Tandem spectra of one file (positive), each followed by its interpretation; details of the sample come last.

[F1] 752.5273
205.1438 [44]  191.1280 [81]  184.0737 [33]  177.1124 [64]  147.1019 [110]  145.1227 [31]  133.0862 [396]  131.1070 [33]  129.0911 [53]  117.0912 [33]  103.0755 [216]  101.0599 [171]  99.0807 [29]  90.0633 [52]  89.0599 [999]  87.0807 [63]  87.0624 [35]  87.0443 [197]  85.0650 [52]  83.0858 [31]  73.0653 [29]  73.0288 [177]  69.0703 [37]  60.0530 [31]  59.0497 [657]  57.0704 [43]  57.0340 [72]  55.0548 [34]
By mass alone: 147.1019 C7H15O3+, 133.0862 C6H13O3+, 129.0911 C7H13O2+, 103.0755 C5H11O2+, 101.0599 C5H9O2+, 89.0599 C4H9O2+, 87.0807 C5H11O+, 87.0443 C4H7O2+, 85.0650 C5H9O+, 73.0288 C3H5O2+, 59.0497 C3H7O+, 57.0340 C3H5O+. No formula scored well. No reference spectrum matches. Observed at 6.5 min.

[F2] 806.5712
235.1542 [43](C11H23O5+)  191.1280 [92](C9H19O4+)  184.0736 [500](C5H15NO4P+)  177.1124 [109]  147.1016 [173](C7H15O3+)  146.9819 [188]  133.0861 [419]  131.0705 [43](C6H11O3+)  117.0911 [50](C6H13O2+)  116.0833 [67]  103.0755 [239](C5H11O2+)  101.0962 [55](C6H13O+)  101.0599 [147](C5H9O2+)  91.8908 [55]  90.0632 [61]  89.0599 [999]  87.0806 [68](C5H11O+)  87.0624 [51]  87.0443 [243](C4H7O2+)  86.0966 [161](C5H12N+)  85.0650 [57](C5H9O+)  73.0652 [56](C4H9O+)  73.0288 [205](C3H5O2+)  69.0703 [43](C5H9+)  59.0497 [899](C3H7O+)  57.0704 [76](C4H9+)  57.0341 [72](C3H5O+)  55.0548 [46](C4H7+)
Likely the lipid PC 38:6 (C46H80NO8P, [M+H]+). This scan alone may not settle the call. Observed at 6.8 min.

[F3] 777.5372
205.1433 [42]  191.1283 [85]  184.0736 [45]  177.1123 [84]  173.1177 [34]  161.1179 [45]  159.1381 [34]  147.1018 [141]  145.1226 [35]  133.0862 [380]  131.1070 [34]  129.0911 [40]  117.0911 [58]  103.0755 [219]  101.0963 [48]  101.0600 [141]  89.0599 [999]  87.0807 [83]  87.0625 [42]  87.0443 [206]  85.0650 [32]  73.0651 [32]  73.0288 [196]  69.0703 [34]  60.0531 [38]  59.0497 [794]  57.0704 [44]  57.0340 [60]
By mass alone: 147.1018 C7H15O3+, 133.0862 C6H13O3+, 117.0911 C6H13O2+, 103.0755 C5H11O2+, 101.0600 C5H9O2+, 89.0599 C4H9O2+, 87.0807 C5H11O+, 87.0443 C4H7O2+, 73.0288 C3H5O2+, 59.0497 C3H7O+, 57.0340 C3H5O+. No formula scored well. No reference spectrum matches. Observed at 6.9 min.

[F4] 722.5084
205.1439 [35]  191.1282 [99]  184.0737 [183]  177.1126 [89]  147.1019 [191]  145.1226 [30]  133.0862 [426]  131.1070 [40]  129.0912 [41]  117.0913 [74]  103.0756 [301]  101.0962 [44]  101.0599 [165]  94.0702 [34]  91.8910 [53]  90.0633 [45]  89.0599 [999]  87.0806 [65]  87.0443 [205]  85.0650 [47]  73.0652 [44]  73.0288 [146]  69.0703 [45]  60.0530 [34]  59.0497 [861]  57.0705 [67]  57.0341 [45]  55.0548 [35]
By mass alone: 147.1019 C7H15O3+, 133.0862 C6H13O3+, 117.0913 C6H13O2+, 103.0756 C5H11O2+, 101.0599 C5H9O2+, 89.0599 C4H9O2+, 87.0806 C5H11O+, 87.0443 C4H7O2+, 73.0288 C3H5O2+, 59.0497 C3H7O+, 57.0705 C4H9+. No formula scored well. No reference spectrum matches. Observed at 6.9 min.

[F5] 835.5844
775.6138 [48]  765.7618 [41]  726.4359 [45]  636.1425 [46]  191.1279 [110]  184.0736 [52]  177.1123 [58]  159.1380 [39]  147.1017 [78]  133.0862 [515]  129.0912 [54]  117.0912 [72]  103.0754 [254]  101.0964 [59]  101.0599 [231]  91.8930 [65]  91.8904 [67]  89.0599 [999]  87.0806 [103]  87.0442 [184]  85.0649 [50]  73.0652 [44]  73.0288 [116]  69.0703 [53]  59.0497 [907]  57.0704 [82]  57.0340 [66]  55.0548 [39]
By mass alone: 147.1017 C7H15O3+, 133.0862 C6H13O3+, 129.0912 C7H13O2+, 117.0912 C6H13O2+, 103.0754 C5H11O2+, 101.0964 C6H13O+, 101.0599 C5H9O2+, 89.0599 C4H9O2+, 87.0806 C5H11O+, 87.0442 C4H7O2+, 85.0649 C5H9O+, 73.0288 C3H5O2+, 69.0703 C5H9+, 59.0497 C3H7O+, 57.0704 C4H9+, 57.0340 C3H5O+. No formula scored well. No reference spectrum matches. Observed at 6.9 min.

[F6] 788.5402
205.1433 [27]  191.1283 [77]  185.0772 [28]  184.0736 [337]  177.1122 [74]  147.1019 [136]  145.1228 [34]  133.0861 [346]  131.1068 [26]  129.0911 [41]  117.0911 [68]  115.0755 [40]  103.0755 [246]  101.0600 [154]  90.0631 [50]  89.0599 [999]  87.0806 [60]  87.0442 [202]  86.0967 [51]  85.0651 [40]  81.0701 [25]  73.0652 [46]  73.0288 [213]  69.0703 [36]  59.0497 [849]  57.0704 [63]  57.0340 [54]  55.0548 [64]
By mass alone: 147.1019 C7H15O3+, 133.0861 C6H13O3+, 117.0911 C6H13O2+, 103.0755 C5H11O2+, 101.0600 C5H9O2+, 89.0599 C4H9O2+, 87.0806 C5H11O+, 87.0442 C4H7O2+, 86.0967 C5H12N+, 73.0288 C3H5O2+, 59.0497 C3H7O+, 57.0704 C4H9+, 57.0340 C3H5O+, 55.0548 C4H7+. No formula scored well. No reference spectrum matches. Observed at 7.0 min.

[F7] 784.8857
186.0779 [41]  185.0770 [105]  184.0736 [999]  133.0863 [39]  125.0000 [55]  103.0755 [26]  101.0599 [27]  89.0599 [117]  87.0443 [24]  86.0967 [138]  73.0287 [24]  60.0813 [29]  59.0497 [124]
By mass alone: 89.0599 C4H9O2+, 86.0967 C5H12N+, 59.0497 C3H7O+. No formula scored well. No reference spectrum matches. Observed at 7.3 min.

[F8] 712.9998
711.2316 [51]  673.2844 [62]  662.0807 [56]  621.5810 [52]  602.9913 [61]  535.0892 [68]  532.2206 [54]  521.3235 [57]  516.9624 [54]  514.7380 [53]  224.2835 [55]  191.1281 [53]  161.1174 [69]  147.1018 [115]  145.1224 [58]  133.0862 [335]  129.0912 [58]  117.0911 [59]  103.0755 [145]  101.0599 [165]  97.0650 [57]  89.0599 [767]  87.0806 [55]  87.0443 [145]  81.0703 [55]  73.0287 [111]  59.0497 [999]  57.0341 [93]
By mass alone: 161.1174 C8H17O3+, 147.1018 C7H15O3+, 145.1224 C8H17O2+, 133.0862 C6H13O3+, 129.0912 C7H13O2+, 117.0911 C6H13O2+, 103.0755 C5H11O2+, 101.0599 C5H9O2+, 97.0650 C6H9O+, 89.0599 C4H9O2+, 87.0806 C5H11O+, 87.0443 C4H7O2+, 81.0703 C6H9+, 73.0287 C3H5O2+, 59.0497 C3H7O+, 57.0341 C3H5O+. No formula scored well. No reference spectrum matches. Observed at 7.3 min.

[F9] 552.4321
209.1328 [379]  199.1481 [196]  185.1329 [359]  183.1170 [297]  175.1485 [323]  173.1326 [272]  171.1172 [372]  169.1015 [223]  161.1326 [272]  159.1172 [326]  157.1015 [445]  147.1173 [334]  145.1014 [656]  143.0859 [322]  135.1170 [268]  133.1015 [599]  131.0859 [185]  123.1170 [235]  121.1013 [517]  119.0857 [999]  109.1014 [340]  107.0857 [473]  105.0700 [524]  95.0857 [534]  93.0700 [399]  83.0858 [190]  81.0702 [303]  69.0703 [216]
By mass alone: 173.1326 C13H17+, 171.1172 C13H15+, 169.1015 C13H13+, 161.1326 C12H17+, 159.1172 C12H15+, 157.1015 C12H13+, 147.1173 C11H15+, 145.1014 C11H13+, 143.0859 C11H11+, 135.1170 C10H15+, 133.1015 C10H13+, 131.0859 C10H11+, 123.1170 C9H15+, 121.1013 C9H13+, 119.0857 C9H11+, 109.1014 C8H13+, 107.0857 C8H11+, 105.0700 C8H9+, 95.0857 C7H11+, 93.0700 C7H9+, 83.0858 C6H11+, 81.0702 C6H9+, 69.0703 C5H9+. Candidate ion formulas, none certain: C38H54N3+ (score 0.21, explains 100%). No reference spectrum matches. Observed at 7.5 min.

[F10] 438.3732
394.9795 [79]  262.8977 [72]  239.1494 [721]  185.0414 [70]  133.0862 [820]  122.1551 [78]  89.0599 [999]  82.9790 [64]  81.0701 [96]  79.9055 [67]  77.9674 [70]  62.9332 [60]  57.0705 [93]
By mass alone: 133.0862 C6H13O3+, 89.0599 C4H9O2+, 81.0701 C6H9+, 57.0705 C4H9+. No formula scored well. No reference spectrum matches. Observed at 7.6 min.

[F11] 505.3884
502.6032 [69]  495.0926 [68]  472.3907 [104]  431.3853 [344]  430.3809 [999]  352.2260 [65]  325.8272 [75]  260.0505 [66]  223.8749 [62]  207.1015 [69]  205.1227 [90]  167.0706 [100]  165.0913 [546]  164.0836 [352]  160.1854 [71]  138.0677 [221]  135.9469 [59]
Candidate ion formulas, none certain: C31H53O5+ (score 0.39, explains 64%). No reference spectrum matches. Observed at 7.8 min.

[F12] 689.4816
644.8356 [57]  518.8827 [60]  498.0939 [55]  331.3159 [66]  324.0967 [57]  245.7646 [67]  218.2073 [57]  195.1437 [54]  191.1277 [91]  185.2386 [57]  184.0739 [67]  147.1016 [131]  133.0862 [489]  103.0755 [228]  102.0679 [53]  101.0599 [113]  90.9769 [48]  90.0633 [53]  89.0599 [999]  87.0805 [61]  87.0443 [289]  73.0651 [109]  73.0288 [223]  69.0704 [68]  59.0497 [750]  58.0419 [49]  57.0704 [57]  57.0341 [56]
By mass alone: 147.1016 C7H15O3+, 133.0862 C6H13O3+, 103.0755 C5H11O2+, 101.0599 C5H9O2+, 89.0599 C4H9O2+, 87.0805 C5H11O+, 87.0443 C4H7O2+, 73.0651 C4H9O+, 73.0288 C3H5O2+, 69.0704 C5H9+, 59.0497 C3H7O+, 57.0704 C4H9+, 57.0341 C3H5O+. No formula scored well. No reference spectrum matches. Observed at 8.3 min.

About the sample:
Mass spectrometer: Q Exactive
Run type: blank
Method: C18 positive mode DDA Q Exactive
Dataset: Maternal Infant Mouse Antibiotics
